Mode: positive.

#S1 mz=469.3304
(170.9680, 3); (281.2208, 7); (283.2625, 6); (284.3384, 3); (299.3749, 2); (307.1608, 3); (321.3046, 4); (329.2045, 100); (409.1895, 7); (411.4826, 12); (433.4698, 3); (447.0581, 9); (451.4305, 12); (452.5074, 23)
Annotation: Best ion formula, uncertain: C28H46NaO4+. This ion alone may not settle the call. Some main peaks are unassigned, so the spectrum may be mixed. tR 899 s.

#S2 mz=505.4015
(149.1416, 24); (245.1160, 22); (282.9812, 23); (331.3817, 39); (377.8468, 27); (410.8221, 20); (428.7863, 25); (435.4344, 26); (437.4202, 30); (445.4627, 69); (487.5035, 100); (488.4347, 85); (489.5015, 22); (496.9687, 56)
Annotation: Best ion formula, uncertain: C30H53N2O4+. A better scan would help confirm this. Some main peaks are unassigned, so the spectrum may be mixed. tR 938 s.

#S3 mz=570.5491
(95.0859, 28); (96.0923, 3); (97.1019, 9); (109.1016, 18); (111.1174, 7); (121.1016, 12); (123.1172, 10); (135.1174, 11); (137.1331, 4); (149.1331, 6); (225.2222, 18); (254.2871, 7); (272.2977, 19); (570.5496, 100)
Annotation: By mass alone: 149.1331 C11H17+, 137.1331 C10H17+, 135.1174 C10H15+, 123.1172 C9H15+, 121.1016 C9H13+, 111.1174 C8H15+, 109.1016 C8H13+, 97.1019 C7H13+, 95.0859 C7H11+. No formula scored well. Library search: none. tR 939 s.

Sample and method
Source: Homo sapiens
Acquired on: LTQ Orbitrap Velos
Time: 48 h
Strain: HEK293T
Material: cells
Treatment: viral protein NSP12 plasmid
Title: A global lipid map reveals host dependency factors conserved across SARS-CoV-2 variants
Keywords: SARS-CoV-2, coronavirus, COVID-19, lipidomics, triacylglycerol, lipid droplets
